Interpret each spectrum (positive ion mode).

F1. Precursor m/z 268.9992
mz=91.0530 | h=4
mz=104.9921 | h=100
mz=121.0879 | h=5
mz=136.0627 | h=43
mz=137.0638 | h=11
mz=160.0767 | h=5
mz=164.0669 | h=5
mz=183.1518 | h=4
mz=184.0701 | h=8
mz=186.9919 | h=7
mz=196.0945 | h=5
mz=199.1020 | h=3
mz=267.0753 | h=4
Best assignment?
Likely salt cluster ion: C6H9O6Na4+. tR 12.6 min.

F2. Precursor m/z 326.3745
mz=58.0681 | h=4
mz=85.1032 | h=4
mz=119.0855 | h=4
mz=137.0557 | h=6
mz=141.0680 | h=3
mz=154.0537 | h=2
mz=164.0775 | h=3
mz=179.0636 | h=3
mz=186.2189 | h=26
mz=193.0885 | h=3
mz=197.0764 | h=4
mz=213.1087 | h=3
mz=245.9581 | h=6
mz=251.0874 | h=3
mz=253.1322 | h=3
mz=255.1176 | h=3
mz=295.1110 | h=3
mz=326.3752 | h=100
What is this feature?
The ion is C22H48N+. A better scan would help confirm this. tR 12.4 min.

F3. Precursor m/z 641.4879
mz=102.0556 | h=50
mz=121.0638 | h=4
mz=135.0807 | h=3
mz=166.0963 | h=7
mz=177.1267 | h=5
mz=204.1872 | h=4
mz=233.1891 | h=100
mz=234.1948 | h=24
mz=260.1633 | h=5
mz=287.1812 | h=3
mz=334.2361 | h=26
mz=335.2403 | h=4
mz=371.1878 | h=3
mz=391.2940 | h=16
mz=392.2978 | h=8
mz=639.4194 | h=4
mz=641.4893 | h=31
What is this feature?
Low-mass fragments fit 166.0963 C8H12N3O+, 102.0556 C4H8NO2+. tR 10.3 min.

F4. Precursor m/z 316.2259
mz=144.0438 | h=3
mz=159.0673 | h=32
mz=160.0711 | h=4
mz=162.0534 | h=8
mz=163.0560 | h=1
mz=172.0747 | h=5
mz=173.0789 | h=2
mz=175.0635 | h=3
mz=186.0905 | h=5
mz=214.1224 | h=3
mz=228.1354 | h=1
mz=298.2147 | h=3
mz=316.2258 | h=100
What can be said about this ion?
C20H30NO2+; most likely C20H29NO2 as [M+H]+. No structure assigned. A better scan would help confirm this. tR 7.1 min.
Peak assignments: 316.2258 = precursor; 298.2147 = C20H28NO+ loss of H2O; 214.1224 = C14H16NO+ loss of C6H14O; 186.0905 = C12H12NO+ loss of C8H18O; 172.0747 = C11H10NO+ loss of C9H20O; 159.0673 = C10H9NO+•; 144.0438 = C9H6NO+ loss of C11H24O

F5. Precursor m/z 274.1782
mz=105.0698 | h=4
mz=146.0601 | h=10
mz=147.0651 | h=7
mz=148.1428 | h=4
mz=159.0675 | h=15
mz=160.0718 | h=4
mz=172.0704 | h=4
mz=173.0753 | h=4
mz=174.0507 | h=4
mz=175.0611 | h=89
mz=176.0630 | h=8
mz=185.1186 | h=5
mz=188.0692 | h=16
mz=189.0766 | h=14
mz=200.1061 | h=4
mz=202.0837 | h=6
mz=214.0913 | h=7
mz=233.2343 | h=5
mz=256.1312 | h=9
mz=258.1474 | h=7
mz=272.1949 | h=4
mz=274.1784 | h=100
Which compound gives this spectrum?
Best ion formula, uncertain: C17H24NO2+. A better scan would help confirm this. tR 10.2 min.

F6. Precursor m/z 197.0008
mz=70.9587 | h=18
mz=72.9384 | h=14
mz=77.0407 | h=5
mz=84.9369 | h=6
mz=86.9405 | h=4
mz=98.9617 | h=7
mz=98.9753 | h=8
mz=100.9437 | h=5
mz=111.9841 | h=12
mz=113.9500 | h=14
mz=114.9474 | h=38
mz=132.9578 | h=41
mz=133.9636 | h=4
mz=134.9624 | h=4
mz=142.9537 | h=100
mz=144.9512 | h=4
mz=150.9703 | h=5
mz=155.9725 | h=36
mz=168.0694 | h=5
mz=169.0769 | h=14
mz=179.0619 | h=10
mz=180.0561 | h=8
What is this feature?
Reads as inorganic or metal-containing ion. tR 15.0 min.

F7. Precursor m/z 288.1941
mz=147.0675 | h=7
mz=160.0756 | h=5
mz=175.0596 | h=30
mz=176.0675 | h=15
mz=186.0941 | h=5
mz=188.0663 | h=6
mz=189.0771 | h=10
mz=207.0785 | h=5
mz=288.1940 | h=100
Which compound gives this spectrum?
Best ion formula, uncertain: C18H26NO2+. A better scan would help confirm this. tR 12.3 min.

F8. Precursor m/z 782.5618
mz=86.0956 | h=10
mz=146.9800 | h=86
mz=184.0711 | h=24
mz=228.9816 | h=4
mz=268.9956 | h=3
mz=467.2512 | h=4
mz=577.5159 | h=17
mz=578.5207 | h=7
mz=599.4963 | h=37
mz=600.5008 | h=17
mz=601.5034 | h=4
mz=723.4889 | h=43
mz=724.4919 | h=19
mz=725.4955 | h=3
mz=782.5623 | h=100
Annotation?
The ion is C42H82NNaO8P+. Class: Glycerophospholipids. tR 12.8 min.
Peak assignments: 782.5623 = precursor; 723.4889 = C39H73NaO8P+ loss of C3H9N; 467.2512 = C23H41NaO6P+; 86.0956 = C5H12N+

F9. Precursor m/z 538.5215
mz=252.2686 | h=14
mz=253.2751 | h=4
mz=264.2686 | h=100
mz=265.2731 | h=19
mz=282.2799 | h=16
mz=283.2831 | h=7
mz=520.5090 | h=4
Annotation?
Probably Cer 34:1;O2, C34H67NO3, as [M+H]+. tR 12.1 min.
Peak assignments: 520.5090 = C34H66NO2+ loss of H2O; 282.2799 = C18H36NO+; 264.2686 = C18H34N+; 252.2686 = C17H34N+

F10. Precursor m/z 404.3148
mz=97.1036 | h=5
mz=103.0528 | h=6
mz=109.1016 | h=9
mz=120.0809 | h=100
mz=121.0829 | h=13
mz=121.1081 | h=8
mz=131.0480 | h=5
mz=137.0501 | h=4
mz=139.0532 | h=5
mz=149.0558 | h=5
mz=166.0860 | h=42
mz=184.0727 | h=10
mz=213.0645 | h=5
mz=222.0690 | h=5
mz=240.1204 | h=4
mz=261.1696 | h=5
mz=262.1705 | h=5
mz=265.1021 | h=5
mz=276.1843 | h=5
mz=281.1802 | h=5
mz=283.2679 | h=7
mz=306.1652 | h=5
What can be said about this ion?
[M+H]+ of C25H41NO3; a weak lead is Phe-C16:0, CCCCCCCCCCCCCCCC(=O)NC(Cc1ccccc1)C(=O)O or something close to it. A better scan would help confirm this. tR 8.9 min.
Peak assignments: 166.0860 = C9H12NO2+; 139.0532 = C11H7+; 131.0480 = C9H7O+; 120.0809 = C8H10N+; 109.1016 = C8H13+
Chance of each structure for C25H41NO3 [M+H]+: Phe-C16:0, CCCCCCCCCCCCCCCC(=O)NC(Cc1ccccc1)C(=O)O: 0.46; something else: 0.54

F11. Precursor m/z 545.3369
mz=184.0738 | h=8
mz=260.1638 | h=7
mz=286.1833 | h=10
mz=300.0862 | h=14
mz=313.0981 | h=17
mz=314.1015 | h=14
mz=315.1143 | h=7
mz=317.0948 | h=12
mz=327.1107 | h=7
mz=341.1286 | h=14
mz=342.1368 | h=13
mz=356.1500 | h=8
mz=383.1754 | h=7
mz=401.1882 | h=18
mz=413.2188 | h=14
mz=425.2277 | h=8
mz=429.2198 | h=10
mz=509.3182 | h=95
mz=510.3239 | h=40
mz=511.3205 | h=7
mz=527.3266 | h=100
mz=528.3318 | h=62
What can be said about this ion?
Mass differences fit H2O to 527.3266, 2 H2O to 509.3182. tR 8.3 min.

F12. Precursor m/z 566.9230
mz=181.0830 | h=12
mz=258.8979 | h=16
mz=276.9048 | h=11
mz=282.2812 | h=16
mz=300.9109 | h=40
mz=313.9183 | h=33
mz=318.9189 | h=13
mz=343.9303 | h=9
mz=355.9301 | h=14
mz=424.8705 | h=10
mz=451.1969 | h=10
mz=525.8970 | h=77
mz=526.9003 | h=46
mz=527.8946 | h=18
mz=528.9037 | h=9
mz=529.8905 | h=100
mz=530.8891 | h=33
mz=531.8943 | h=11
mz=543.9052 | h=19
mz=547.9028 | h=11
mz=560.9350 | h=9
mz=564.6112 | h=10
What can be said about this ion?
Reads as inorganic or metal-containing ion. tR 12.6 min.

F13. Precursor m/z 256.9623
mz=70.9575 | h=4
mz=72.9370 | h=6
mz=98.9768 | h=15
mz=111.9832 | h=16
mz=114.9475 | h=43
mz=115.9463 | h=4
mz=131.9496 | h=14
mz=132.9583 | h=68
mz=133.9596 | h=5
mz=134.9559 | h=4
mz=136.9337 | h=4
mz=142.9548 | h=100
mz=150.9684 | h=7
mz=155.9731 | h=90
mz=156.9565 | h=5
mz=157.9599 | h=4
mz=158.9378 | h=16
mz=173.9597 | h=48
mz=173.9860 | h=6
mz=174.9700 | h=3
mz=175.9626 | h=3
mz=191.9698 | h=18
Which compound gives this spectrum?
Reads as inorganic or metal-containing ion. tR 15.2 min.

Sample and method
Sample origin: Pseudomonas aeruginosa
Instrument: impact
Study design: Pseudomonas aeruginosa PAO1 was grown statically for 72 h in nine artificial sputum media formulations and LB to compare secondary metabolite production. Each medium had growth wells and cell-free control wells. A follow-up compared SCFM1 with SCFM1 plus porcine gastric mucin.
Medium: Cordwell artificial sputum medium
Time: 72 h
Strain: PAO1
Porcine gastric mucin % w/v: 1
Setting: static 24-well plate, 37 C
Study: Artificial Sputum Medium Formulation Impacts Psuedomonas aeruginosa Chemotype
